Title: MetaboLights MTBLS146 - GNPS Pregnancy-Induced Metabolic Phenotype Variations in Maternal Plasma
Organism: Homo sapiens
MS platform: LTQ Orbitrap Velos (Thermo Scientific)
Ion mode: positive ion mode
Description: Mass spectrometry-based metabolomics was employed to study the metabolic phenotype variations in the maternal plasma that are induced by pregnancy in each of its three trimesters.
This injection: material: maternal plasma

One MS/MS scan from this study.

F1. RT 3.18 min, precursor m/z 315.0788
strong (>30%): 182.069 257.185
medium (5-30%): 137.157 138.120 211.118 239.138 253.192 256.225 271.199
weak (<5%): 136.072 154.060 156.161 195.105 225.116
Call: Tentative composition C10H16N2NaO8+. A better scan would help confirm this. Some main peaks are unassigned, so the spectrum may be mixed.
